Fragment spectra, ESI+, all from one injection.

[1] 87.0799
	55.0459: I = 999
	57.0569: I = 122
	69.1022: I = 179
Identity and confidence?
Best ion formula, uncertain: C5H11O+. This scan alone may not settle the call. Much of the strong signal is not assigned to this ion. It comes off at 715 s.

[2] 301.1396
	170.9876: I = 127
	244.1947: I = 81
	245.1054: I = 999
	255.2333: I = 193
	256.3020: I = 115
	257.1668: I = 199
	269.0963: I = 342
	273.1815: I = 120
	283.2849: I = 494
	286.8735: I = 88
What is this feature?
Best ion formula, uncertain: C16H22NaO4+. Another ion of the same compound would help confirm this. Much of the strong signal is not assigned to this ion. It comes off at 715 s.

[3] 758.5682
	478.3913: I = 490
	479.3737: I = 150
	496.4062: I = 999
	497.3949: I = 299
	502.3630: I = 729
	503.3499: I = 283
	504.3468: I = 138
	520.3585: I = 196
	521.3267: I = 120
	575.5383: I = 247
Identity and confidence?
Assigned ions: 575.5383 C38H71O3+, 503.3499 C27H52O6P+, 502.3630 C27H53NO5P+, 497.3949 C26H58O6P+, 479.3737 C29H51O5+, 478.3913 C29H52NO4+. Best ion formula, uncertain: C42H81NO8P+. (p = 0.69). It comes off at 716 s.

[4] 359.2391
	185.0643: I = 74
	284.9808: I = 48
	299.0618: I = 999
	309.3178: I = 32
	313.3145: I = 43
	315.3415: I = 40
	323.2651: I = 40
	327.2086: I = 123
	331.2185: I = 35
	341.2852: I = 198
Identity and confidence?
Reads as siloxane background ion. This scan alone may not settle the call. (p = 0.93). It comes off at 716 s.

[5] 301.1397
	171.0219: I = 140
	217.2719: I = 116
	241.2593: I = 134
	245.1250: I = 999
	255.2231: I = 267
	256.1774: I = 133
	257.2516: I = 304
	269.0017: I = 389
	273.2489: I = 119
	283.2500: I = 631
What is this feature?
The ion is C16H22NaO4+. Another ion of the same compound would help confirm this. Much of the strong signal is not assigned to this ion. It comes off at 716 s.

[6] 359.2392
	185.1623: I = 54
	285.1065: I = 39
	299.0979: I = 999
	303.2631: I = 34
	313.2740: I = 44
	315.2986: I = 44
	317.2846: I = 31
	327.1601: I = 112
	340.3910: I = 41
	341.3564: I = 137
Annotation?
Reads as siloxane background ion. This scan alone may not settle the call. (p = 0.93). It comes off at 717 s.

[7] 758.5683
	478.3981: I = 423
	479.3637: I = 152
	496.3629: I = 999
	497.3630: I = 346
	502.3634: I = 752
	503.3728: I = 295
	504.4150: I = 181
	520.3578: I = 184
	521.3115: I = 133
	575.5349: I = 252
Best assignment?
Best ion formula, uncertain: C42H81NO8P+. This scan alone may not settle the call. (p = 0.78). It comes off at 717 s.

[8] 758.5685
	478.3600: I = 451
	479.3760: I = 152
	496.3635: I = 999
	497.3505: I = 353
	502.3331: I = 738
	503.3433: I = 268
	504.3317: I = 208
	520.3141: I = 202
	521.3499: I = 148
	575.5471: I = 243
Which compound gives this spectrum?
Best ion formula, uncertain: C42H81NO8P+. This scan alone may not settle the call. (p = 0.74). It comes off at 718 s.

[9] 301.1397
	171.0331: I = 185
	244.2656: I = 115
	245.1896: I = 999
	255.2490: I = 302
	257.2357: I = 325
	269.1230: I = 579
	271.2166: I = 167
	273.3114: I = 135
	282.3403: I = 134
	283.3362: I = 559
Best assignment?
Best ion formula, uncertain: C16H22NaO4+. Another ion of the same compound would help confirm this. Much of the strong signal is not assigned to this ion. It comes off at 719 s.

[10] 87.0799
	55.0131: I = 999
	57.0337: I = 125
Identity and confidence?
Best ion formula, uncertain: C5H11O+. Much of the strong signal is not assigned to this ion. It comes off at 719 s.

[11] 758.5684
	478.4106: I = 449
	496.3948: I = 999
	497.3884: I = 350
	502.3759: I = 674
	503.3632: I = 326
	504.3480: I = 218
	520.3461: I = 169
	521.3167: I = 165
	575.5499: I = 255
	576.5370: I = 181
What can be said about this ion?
Best ion formula, uncertain: C42H81NO8P+. This scan alone may not settle the call. It comes off at 720 s.

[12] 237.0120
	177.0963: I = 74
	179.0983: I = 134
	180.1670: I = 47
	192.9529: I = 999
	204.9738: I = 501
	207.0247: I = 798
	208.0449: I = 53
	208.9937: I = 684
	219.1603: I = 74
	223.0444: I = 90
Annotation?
Reads as inorganic or metal-containing ion. This scan alone may not settle the call. (p = 0.78). It comes off at 720 s.

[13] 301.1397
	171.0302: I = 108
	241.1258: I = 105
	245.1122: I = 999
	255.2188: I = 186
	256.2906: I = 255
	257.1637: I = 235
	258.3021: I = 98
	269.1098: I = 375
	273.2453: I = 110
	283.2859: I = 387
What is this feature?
The ion is C16H22NaO4+. Another ion of the same compound would help confirm this. Much of the strong signal is not assigned to this ion. It comes off at 720 s.

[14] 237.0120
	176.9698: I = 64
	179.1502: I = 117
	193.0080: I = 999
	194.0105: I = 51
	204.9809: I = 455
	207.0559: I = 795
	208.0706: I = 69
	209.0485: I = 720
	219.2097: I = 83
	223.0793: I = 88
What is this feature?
Reads as inorganic or metal-containing ion. This scan alone may not settle the call. (p = 0.65). It comes off at 721 s.

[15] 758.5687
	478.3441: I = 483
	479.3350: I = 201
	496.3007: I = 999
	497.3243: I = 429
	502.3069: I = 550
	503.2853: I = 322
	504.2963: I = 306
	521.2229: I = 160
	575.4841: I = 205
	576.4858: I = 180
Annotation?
Likely the lipid PC 34:2 (C42H80NO8P, [M+H]+). This scan alone may not settle the call. (p = 0.77). It comes off at 721 s.

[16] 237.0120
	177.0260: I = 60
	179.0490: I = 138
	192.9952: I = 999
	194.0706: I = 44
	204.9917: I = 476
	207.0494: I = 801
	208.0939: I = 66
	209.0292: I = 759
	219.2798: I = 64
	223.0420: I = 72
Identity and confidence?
Reads as inorganic or metal-containing ion. This scan alone may not settle the call. (p = 0.70). It comes off at 722 s.

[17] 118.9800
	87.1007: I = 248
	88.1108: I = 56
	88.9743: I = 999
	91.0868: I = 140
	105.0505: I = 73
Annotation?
Reads as inorganic or metal-containing ion. This scan alone may not settle the call. (p = 0.78). It comes off at 722 s.

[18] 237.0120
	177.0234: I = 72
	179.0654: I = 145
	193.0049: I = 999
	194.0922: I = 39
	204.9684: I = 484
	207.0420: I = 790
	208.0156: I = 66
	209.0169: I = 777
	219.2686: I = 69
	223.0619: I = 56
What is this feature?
Reads as inorganic or metal-containing ion. This scan alone may not settle the call. (p = 0.78). It comes off at 723 s.

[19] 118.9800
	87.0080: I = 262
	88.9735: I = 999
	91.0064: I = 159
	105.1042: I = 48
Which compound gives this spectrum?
Reads as inorganic or metal-containing ion. This scan alone may not settle the call. (p = 0.78). It comes off at 723 s.

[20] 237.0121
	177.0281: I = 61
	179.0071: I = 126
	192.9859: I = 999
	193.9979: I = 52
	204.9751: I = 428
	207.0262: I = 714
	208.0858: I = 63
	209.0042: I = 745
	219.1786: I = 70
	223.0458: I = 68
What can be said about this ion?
Reads as inorganic or metal-containing ion. This scan alone may not settle the call. (p = 0.71). It comes off at 724 s.

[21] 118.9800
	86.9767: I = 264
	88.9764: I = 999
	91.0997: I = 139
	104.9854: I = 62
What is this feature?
Reads as inorganic or metal-containing ion. (p = 0.65). It comes off at 724 s.

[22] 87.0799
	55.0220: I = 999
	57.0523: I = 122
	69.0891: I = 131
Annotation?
Best ion formula, uncertain: C5H11O+. This scan alone may not settle the call. Much of the strong signal is not assigned to this ion. It comes off at 725 s.

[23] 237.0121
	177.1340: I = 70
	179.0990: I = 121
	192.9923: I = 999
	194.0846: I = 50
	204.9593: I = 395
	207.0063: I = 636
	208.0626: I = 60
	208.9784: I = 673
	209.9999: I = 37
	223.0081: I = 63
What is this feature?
Reads as inorganic or metal-containing ion. This scan alone may not settle the call. (p = 0.74). It comes off at 725 s.

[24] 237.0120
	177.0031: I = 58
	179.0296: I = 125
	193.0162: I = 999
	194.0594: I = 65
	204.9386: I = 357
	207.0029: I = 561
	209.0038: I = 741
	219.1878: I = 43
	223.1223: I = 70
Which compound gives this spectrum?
Reads as inorganic or metal-containing ion. This scan alone may not settle the call. (p = 0.78). It comes off at 726 s.

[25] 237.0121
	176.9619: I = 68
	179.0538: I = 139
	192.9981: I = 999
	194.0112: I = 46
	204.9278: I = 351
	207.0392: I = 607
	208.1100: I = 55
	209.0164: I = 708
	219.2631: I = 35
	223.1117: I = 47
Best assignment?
Reads as inorganic or metal-containing ion. This scan alone may not settle the call. (p = 0.78). It comes off at 727 s.

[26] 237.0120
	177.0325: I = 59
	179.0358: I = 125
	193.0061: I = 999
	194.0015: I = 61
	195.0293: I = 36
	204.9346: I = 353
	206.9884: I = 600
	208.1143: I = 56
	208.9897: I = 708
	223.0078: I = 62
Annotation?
Reads as inorganic or metal-containing ion. This scan alone may not settle the call. (p = 0.78). It comes off at 728 s.

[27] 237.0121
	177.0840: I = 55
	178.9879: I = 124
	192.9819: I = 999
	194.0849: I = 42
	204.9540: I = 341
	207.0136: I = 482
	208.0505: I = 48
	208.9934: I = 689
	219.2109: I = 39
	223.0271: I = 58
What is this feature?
Reads as inorganic or metal-containing ion. This scan alone may not settle the call. (p = 0.78). It comes off at 729 s.

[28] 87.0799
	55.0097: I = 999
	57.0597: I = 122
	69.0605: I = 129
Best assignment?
The ion is C5H11O+. This scan alone may not settle the call. Much of the strong signal is not assigned to this ion. It comes off at 733 s.

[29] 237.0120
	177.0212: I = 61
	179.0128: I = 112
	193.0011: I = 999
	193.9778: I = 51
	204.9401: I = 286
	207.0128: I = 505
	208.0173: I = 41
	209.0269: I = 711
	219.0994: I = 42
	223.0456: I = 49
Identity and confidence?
Reads as inorganic or metal-containing ion. This scan alone may not settle the call. (p = 0.78). It comes off at 733 s.

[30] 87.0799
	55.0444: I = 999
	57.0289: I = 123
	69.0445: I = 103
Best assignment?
Best ion formula, uncertain: C5H11O+. This scan alone may not settle the call. Much of the strong signal is not assigned to this ion. It comes off at 741 s.

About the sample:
Organism: Homo sapiens
Acquired on: LTQ Orbitrap Velos (Thermo Scientific)
This injection: material: maternal plasma
Title: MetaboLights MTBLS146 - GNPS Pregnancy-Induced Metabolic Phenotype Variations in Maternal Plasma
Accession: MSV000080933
